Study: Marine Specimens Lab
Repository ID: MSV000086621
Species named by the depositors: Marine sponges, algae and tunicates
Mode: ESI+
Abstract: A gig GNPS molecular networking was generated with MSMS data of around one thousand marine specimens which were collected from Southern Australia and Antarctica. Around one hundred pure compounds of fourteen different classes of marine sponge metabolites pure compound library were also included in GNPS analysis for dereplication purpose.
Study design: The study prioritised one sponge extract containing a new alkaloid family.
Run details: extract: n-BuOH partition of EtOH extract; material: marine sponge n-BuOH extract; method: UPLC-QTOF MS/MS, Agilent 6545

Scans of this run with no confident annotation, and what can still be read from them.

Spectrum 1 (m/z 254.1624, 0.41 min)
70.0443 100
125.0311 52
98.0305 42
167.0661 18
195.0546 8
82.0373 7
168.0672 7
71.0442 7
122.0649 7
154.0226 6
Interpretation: Ion formula probably C11H20N5O2+. This scan alone may not settle the call. Much of the strong signal is not assigned to this ion.

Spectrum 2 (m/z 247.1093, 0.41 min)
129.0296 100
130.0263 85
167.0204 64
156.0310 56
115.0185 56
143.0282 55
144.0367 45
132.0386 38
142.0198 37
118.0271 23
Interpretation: No confident formula. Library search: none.

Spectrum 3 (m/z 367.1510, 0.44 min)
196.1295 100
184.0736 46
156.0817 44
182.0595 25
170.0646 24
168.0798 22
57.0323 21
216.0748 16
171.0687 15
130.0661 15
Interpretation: By mass alone: 130.0661 C9H8N+, 57.0323 C3H5O+. No confident formula. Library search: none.

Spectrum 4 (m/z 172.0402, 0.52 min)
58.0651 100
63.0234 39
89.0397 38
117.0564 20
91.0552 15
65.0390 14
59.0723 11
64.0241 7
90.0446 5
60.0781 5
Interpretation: By mass alone: 63.0234 C5H3+. No confident formula. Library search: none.

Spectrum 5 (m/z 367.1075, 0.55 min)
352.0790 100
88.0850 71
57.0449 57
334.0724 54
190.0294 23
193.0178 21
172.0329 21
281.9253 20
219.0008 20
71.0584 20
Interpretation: By mass alone: 57.0449 C2H5N2+. No confident formula. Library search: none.

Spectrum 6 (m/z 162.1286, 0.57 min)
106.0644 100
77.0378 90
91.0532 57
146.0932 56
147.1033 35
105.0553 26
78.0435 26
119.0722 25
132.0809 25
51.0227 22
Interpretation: By mass alone: 132.0809 C9H10N+. Tentative formulas, best first: C11H16N+ 0.35. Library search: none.

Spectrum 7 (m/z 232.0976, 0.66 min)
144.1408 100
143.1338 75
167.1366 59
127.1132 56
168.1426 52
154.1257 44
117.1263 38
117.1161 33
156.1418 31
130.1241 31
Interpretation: By mass alone: 117.1263 C7H17O+. No confident formula. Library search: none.

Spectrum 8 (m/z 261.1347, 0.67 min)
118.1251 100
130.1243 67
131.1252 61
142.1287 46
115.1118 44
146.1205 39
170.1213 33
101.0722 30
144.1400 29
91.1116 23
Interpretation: By mass alone: 101.0722 C4H9N2O+. No confident formula. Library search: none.
